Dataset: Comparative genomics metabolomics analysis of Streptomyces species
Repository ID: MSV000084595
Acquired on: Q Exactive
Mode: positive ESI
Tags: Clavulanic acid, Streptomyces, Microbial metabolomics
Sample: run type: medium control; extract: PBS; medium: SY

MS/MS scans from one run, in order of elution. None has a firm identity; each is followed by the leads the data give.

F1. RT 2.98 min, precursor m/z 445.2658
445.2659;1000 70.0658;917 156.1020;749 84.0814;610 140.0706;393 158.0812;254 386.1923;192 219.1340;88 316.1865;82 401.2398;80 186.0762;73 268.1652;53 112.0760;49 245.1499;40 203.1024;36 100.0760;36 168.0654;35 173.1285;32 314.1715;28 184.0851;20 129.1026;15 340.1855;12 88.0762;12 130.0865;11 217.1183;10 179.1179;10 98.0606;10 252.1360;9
Best ion formula, uncertain: C20H37N4O7+. Estimated probability 0.81.
Peak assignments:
445.2659 C20H37N4O7+ (precursor)
401.2398 C18H33N4O6+ (loss of C2H4O)
386.1923 C17H28N3O7+ (loss of C3H9N)
316.1865 C14H26N3O5+ (loss of C6H11NO2)
268.1652 C13H22N3O3+ (loss of C7H15NO4)
245.1499 C11H21N2O4+
219.1340 C9H19N2O4+
186.0762 C8H12NO4+
158.0812 C7H12NO3+
156.1020 C8H14NO2+
140.0706 C7H10NO2+
112.0760 C6H10NO+
84.0814 C5H10N+
70.0658 C4H8N+

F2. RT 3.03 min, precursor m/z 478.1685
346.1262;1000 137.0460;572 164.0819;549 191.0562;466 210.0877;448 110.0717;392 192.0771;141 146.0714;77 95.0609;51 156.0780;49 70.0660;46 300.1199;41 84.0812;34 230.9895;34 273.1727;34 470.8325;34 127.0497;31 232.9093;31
Neutral losses: C5H8O4 to 346.1262. Fragments with one fitting formula: 146.0714 C8H8N3+, 137.0460 C5H5N4O+, 110.0717 C5H8N3+, 95.0609 C5H7N2+. Often a marker: 110.0717 (histidine immonium); isomers are possible.

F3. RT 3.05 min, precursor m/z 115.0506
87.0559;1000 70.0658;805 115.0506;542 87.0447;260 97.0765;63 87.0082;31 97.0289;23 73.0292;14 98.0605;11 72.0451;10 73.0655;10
Likely formula C4H6N2O2 ([M+H]+, ion C4H7N2O2+).

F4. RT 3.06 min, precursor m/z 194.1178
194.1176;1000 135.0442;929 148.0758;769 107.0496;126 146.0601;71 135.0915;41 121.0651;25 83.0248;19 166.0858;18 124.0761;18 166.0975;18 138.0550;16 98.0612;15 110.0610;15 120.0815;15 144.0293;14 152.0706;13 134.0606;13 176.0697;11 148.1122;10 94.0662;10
Likely formula C11H15NO2 ([M+H]+, ion C11H16NO2+). Estimated probability 0.77.
Chance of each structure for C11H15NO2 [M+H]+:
2-phenyl-2-(propylamino)acetic acid, CCCNC(C(=O)O)c1ccccc1 0.13
not listed 0.87
Peak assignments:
194.1176 C11H16NO2+ (precursor)
148.0758 C9H10NO+ (loss of C2H6O)
146.0601 C9H8NO+ (loss of C2H8O)
135.0442 C8H7O2+ (loss of C3H9N)
107.0496 C7H7O+ (loss of C4H9NO)

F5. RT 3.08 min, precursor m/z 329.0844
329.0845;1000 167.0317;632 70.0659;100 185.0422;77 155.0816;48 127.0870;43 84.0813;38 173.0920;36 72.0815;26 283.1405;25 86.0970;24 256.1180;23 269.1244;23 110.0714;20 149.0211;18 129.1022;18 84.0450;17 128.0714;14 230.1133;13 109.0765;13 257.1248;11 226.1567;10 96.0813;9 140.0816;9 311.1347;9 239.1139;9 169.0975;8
Neutral losses: C6H10O5 to 167.0317. Fragments with one fitting formula: 173.0920 C7H13N2O3+, 155.0816 C7H11N2O2+, 127.0870 C6H11N2O+, 84.0813 C5H10N+, 70.0659 C4H8N+. Often a marker: 70.0659 (proline immonium); isomers are possible.

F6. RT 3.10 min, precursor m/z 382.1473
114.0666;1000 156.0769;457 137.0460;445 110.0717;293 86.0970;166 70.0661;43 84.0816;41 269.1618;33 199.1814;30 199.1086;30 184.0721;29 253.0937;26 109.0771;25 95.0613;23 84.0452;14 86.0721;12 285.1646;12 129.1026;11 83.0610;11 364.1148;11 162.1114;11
Fragments with one fitting formula: 156.0769 C6H10N3O2+, 137.0460 C5H5N4O+, 114.0666 C4H8N3O+, 110.0717 C5H8N3+, 86.0970 C5H12N+. Often a marker: 110.0717 (histidine immonium); isomers are possible.

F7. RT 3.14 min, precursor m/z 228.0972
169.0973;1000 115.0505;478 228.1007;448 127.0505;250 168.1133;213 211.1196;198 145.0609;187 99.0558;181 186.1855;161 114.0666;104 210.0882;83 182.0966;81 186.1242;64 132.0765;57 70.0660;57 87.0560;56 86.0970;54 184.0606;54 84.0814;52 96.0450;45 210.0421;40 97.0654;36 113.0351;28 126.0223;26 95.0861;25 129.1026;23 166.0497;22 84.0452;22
Neutral losses: C5H7NO3 to 99.0558. Ranked ion formulas (unconfirmed): C9H14N3O4+ 0.68. The first would be C9H13N3O4 as [M+H]+. Under C9H14N3O4+: fragment formulas: 210.0882 C9H12N3O3+, 184.0606 C8H10NO4+, 169.0973 C8H13N2O2+, 145.0609 C5H9N2O3+, 132.0765 C4H10N3O2+, 127.0505 C5H7N2O2+, 115.0505 C4H7N2O2+, 114.0666 C4H8N3O+, 99.0558 C4H7N2O+, 96.0450 C5H6NO+, 87.0560 C3H7N2O+, 86.0970 C5H12N+, 84.0814 C5H10N+, 70.0660 C4H8N+.

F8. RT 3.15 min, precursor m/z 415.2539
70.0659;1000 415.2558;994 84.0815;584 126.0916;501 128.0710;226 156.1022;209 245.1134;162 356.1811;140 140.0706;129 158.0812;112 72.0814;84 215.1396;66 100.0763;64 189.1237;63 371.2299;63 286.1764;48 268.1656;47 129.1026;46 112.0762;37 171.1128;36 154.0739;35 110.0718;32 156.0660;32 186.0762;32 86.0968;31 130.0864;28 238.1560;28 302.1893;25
Best ion formula, uncertain: C19H35N4O6+. Estimated probability 0.78.
Peak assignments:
415.2558 C19H35N4O6+ (precursor)
371.2299 C17H31N4O5+ (loss of C2H4O)
356.1811 C16H26N3O6+ (loss of C3H9N)
286.1764 C13H24N3O4+ (loss of C6H11NO2)
268.1656 C13H22N3O3+ (loss of C6H13NO3)
245.1134 C10H17N2O5+ (loss of C9H18N2O)
215.1396 C10H19N2O3+
189.1237 C8H17N2O3+
158.0812 C7H12NO3+
156.1022 C8H14NO2+
140.0706 C7H10NO2+
129.1026 C6H13N2O+
128.0710 C6H10NO2+
126.0916 C7H12NO+
100.0763 C5H10NO+
84.0815 C5H10N+
72.0814 C4H10N+
70.0659 C4H8N+
